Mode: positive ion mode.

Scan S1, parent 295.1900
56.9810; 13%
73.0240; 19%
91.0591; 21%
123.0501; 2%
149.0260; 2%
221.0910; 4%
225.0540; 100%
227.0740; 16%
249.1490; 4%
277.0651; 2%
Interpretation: Ion formula probably C17H27O4+. Another ion of the same compound would help confirm this. Some main peaks are unassigned, so the spectrum may be mixed. RT 2322 s.

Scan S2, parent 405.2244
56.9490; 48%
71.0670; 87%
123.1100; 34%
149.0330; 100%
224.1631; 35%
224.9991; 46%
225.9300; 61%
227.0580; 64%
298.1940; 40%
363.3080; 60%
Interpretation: Ion formula probably C21H34NaO6+. Another ion of the same compound would help confirm this. Some main peaks are unassigned, so the spectrum may be mixed. RT 2323 s.

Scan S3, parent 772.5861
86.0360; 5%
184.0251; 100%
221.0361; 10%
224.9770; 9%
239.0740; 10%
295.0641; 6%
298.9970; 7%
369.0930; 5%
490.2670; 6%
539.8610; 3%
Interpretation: Ion formula probably C43H83NO8P+. RT 2323 s.

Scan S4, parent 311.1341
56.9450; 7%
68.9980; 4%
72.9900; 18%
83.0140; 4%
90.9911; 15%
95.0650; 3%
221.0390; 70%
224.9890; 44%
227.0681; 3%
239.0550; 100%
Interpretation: Reads as siloxane background ion. This scan alone may not settle the call. Confidence 0.93. RT 2326 s.

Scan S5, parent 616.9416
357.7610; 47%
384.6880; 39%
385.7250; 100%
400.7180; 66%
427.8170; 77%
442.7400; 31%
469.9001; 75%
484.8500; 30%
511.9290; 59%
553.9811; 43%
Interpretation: Reads as inorganic or metal-containing ion. Confidence 0.65. RT 2326 s.

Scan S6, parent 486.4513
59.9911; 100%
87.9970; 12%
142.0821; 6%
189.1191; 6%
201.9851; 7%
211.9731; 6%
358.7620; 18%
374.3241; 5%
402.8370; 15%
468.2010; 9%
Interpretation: Ion formula probably C29H60NO4+. Some main peaks are unassigned, so the spectrum may be mixed. RT 2326 s.

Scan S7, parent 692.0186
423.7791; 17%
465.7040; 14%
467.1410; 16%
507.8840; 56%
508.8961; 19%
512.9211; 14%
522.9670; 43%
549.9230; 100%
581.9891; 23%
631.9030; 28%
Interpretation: Reads as inorganic or metal-containing ion. Confidence 0.65. RT 2326 s.

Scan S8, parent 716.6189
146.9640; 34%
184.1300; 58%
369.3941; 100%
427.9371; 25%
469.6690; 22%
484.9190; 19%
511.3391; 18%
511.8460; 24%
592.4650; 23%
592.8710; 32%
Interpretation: Ion formula probably C45H82NO5+. Some main peaks are unassigned, so the spectrum may be mixed. RT 2327 s.

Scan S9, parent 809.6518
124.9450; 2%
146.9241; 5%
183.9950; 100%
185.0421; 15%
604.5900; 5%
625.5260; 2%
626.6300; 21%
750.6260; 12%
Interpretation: Tentatively the lipid SM 42:4;O2 (C47H89N2O6P, [M+H]+). This scan alone may not settle the call. Confidence 0.65. RT 2327 s.
Peak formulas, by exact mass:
- 750.6260 = C46H87O5P+•

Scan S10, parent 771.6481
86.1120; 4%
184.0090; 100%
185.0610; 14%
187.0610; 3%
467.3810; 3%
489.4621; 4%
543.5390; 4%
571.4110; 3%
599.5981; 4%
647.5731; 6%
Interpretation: Ion formula probably C47H88NaO6+. This scan alone may not settle the call. Some main peaks are unassigned, so the spectrum may be mixed. RT 2327 s.

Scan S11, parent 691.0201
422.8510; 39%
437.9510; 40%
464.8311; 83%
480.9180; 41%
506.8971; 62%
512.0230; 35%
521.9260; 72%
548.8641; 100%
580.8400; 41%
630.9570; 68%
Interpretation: Reads as inorganic or metal-containing ion. Confidence 0.65. RT 2328 s.

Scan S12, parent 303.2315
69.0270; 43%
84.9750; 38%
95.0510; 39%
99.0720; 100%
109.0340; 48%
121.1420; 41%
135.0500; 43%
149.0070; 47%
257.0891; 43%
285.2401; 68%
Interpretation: Ion formula probably C20H31O2+. Some main peaks are unassigned, so the spectrum may be mixed. RT 2329 s.

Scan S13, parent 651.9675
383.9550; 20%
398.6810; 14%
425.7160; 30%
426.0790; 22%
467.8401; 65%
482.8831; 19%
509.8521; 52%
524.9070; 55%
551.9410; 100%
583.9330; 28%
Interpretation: Reads as inorganic or metal-containing ion. Confidence 0.65. RT 2329 s.

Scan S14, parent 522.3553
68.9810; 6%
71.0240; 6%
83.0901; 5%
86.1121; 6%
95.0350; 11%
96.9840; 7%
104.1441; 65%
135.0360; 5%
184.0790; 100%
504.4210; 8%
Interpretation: No formula scored well. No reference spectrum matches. RT 2329 s.

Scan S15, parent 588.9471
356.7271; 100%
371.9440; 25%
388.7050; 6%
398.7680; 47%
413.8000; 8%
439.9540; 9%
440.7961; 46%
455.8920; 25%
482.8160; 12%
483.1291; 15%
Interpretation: Reads as inorganic or metal-containing ion. Confidence 0.65. RT 2330 s.

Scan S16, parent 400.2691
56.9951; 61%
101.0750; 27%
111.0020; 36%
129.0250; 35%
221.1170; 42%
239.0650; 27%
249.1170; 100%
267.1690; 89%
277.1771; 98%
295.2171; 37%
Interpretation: Ion formula probably C21H38NO6+. Some main peaks are unassigned, so the spectrum may be mixed. RT 2330 s.

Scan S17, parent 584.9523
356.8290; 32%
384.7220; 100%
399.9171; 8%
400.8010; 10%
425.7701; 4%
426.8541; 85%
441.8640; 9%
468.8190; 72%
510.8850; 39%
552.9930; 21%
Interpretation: Reads as inorganic or metal-containing ion. Confidence 0.65. RT 2330 s.

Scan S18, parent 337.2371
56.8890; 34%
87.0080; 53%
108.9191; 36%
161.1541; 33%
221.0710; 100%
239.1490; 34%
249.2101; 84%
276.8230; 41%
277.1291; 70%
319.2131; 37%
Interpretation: Ion formula probably C20H33O4+. Some main peaks are unassigned, so the spectrum may be mixed. RT 2330 s.

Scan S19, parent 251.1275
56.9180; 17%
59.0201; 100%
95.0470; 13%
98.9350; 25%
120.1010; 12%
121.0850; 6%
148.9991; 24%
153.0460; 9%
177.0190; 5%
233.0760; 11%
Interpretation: Ion formula probably C14H19O4+. This scan alone may not settle the call. Some main peaks are unassigned, so the spectrum may be mixed. RT 2330 s.

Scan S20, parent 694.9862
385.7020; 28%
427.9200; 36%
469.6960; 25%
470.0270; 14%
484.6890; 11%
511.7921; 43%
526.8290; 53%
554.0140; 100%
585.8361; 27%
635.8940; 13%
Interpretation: Reads as inorganic or metal-containing ion. Confidence 0.65. RT 2331 s.

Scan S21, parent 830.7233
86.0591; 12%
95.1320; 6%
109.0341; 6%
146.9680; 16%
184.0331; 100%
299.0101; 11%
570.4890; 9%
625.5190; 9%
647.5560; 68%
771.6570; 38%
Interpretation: Ion formula probably C52H96NO6+. RT 2331 s.

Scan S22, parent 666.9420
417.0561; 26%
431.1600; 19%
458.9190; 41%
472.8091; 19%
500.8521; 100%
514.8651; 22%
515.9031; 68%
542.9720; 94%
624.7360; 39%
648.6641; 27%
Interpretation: Reads as inorganic or metal-containing ion. Confidence 0.65. RT 2331 s.

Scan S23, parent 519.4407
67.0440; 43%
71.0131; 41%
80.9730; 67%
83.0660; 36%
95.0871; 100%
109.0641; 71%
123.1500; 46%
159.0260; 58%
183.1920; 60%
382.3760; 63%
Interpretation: No formula scored well. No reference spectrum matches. RT 2332 s.

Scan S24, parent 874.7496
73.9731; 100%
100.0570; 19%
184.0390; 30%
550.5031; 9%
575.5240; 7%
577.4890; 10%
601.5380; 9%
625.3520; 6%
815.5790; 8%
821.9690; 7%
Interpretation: Ion formula probably C54H100NO7+. Another ion of the same compound would help confirm this. RT 2332 s.

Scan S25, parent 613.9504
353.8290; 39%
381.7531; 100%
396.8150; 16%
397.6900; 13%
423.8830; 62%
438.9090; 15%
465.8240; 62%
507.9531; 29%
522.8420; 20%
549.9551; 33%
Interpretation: Reads as inorganic or metal-containing ion. Confidence 0.65. RT 2332 s.

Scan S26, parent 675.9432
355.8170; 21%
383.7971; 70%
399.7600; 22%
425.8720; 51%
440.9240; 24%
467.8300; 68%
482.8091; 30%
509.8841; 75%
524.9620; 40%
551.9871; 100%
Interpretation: Reads as inorganic or metal-containing ion. Confidence 0.65. RT 2333 s.

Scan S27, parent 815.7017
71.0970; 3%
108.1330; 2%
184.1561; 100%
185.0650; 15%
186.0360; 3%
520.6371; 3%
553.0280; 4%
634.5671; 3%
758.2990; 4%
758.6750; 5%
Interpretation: Tentatively the lipid SM 42:1;O2 (C47H95N2O6P, [M+H]+). This scan alone may not settle the call. Confidence 0.58. RT 2333 s.
Peak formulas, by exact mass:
- 758.6750 = C45H93NO5P+ (loss of C2H3NO)

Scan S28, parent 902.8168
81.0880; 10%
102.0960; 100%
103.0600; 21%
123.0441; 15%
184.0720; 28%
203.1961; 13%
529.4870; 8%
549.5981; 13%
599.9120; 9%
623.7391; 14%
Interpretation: The ion is C57H108NO6+. Some main peaks are unassigned, so the spectrum may be mixed. RT 2333 s.

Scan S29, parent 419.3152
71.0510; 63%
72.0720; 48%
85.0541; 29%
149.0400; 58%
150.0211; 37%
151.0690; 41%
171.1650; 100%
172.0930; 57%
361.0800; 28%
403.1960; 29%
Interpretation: Ion formula probably C26H43O4+. Some main peaks are unassigned, so the spectrum may be mixed. RT 2334 s.

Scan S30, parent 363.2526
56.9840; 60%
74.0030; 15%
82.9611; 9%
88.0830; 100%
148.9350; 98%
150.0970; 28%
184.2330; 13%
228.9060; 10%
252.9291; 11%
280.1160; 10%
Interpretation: The ion is C22H35O4+. This scan alone may not settle the call. Some main peaks are unassigned, so the spectrum may be mixed. RT 2334 s.

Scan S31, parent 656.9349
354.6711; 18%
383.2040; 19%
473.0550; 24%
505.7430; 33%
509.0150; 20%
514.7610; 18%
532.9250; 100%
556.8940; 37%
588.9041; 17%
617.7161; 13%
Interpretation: Reads as inorganic or metal-containing ion. Confidence 0.65. RT 2334 s.

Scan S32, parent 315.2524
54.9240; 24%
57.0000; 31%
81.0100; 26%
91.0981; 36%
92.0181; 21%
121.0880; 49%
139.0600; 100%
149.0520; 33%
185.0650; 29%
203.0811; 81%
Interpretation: Ion formula probably C18H35O4+. This scan alone may not settle the call. Some main peaks are unassigned, so the spectrum may be mixed. RT 2334 s.

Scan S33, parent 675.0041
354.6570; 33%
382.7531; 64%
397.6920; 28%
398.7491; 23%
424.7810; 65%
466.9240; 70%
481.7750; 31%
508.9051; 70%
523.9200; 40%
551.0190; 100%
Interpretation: Reads as inorganic or metal-containing ion. Confidence 0.65. RT 2334 s.

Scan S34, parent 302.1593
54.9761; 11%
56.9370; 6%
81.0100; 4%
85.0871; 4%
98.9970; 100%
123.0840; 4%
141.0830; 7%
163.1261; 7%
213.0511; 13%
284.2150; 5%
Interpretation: Ion formula probably C14H24NO6+. This scan alone may not settle the call. Some main peaks are unassigned, so the spectrum may be mixed. RT 2334 s.

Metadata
Source: Homo sapiens
MS platform: Orbitrap Eclipse
Study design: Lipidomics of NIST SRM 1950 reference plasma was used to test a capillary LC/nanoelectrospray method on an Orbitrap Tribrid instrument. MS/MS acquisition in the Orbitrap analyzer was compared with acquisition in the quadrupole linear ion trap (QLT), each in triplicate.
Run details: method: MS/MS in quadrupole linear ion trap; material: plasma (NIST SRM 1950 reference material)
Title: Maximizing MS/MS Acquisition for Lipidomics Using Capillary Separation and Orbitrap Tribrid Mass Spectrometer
